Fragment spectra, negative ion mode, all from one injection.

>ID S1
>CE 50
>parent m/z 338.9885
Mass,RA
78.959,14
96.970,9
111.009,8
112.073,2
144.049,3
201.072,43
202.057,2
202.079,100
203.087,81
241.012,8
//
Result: Best ion formula, uncertain: C6H13O12P2-. Some main peaks are unassigned, so the spectrum may be mixed. RT = 6.6 min

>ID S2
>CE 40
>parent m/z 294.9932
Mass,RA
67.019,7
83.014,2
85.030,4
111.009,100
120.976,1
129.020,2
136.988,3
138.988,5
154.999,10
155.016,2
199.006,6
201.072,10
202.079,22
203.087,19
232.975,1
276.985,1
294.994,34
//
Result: By mass alone: 111.009 C5H3O3-, 67.019 C4H3O-. No formula scored well. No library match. RT = 6.7 min

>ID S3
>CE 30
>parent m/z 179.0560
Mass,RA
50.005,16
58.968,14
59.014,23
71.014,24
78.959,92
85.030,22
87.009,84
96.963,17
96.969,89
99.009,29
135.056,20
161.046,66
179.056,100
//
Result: Losses from the precursor: H2O to 161.046. Composition C6H11O6-; not identified further. RT = 6.7 min

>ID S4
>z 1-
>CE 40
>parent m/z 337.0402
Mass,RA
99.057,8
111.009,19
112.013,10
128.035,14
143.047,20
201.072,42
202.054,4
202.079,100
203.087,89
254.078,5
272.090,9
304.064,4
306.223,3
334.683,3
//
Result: By mass alone: 143.047 C5H7N2O3-, 128.035 C5H6NO3-, 111.009 C5H3O3-, 99.057 C4H7N2O-. Candidate ion formulas, none certain: C17H15Cl2O3-, score 0.31. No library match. RT = 6.6 min

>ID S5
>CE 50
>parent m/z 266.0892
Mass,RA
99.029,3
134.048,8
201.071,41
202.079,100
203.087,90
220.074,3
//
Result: Best ion formula, uncertain: C10H12N5O4-. Some main peaks are unassigned, so the spectrum may be mixed. RT = 6.6 min

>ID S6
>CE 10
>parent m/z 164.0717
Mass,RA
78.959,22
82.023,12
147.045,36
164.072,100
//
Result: Losses from the precursor: NH3 to 147.045. Likely formula C9H11NO2 ([M-H]-, ion C9H10NO2-). Estimated probability 0.90. RT = 6.7 min

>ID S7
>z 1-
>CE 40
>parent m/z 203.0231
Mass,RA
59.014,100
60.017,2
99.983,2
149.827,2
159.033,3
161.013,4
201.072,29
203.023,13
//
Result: By mass alone: 59.014 C2H3O2-. Candidate ion formulas, none certain: C4H11O7S-, score 0.16. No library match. RT = 6.6 min

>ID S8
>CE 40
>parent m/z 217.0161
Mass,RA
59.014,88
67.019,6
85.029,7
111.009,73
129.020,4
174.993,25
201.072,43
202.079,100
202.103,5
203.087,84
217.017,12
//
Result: By mass alone: 111.009 C5H3O3-, 85.029 C4H5O2-, 67.019 C4H3O-, 59.014 C2H3O2-. No formula scored well. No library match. The spectrum may be mixed. RT = 6.6 min

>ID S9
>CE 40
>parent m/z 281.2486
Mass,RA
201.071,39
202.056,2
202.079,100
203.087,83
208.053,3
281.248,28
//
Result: Composition C18H33O2-; not identified further. Some main peaks are unassigned, so the spectrum may be mixed. RT = 6.6 min

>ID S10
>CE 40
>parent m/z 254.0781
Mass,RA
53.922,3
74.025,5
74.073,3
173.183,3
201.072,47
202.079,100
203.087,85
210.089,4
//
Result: Composition C10H12N3O5-; not identified further. This ion alone may not settle the call. Some main peaks are unassigned, so the spectrum may be mixed. RT = 6.7 min

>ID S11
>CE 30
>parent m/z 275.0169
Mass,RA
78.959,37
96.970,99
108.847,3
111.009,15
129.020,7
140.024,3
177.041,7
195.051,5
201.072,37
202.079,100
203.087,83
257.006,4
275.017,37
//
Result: Composition C6H12O10P-; not identified further. Some main peaks are unassigned, so the spectrum may be mixed. RT = 6.6 min

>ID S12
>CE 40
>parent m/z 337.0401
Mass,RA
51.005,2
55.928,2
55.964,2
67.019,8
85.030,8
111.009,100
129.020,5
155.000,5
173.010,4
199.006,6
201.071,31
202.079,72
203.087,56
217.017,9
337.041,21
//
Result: By mass alone: 111.009 C5H3O3-, 85.030 C4H5O2-, 67.019 C4H3O-. No formula scored well. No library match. RT = 6.7 min

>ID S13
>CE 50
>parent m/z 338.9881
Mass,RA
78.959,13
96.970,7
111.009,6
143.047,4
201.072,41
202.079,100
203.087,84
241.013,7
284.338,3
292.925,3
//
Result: Best ion formula, uncertain: C6H13O12P2-. Some main peaks are unassigned, so the spectrum may be mixed. RT = 6.7 min

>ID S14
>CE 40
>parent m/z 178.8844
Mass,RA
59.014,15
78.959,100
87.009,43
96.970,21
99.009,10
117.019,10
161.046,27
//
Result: No formula scored well. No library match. The spectrum may be mixed. RT = 6.6 min

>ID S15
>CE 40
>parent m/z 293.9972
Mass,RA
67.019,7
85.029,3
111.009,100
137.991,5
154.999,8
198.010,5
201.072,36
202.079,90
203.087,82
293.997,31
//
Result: By mass alone: 67.019 C4H3O-. No formula scored well. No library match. RT = 6.7 min

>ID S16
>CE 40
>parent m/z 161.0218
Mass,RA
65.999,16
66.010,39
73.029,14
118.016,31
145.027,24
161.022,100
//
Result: Losses from the precursor: HNCO to 118.016. Likely formula C5H2N6O ([M-H]-, ion C5HN6O-). Estimated probability 0.72. The spectrum may be mixed. RT = 6.6 min.
Chance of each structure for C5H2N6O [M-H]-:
6-diazonio-[1,2,4]triazolo[1,5-a]pyrimidin-7-olate, N#[N+]c1cnc2ncnn2c1[O-]: 28%
N#Cc1nnc2nc[nH]n2c1=O: 6%
7-diazonio-[1,2,4]triazolo[4,3-b]pyridazin-8-olate, N#[N+]c1cnn2cnnc2c1[O-]: 3%
something else: 63%

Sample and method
Acquired on: Thermo Orbitrap Exploris 120
Run type: pooled QC
This injection: chromatography: HILIC; Atlantis Premier BEH Z-HILIC Column (2.1 × 100 mm, 1.7 μm); material: Tumor cells
Title: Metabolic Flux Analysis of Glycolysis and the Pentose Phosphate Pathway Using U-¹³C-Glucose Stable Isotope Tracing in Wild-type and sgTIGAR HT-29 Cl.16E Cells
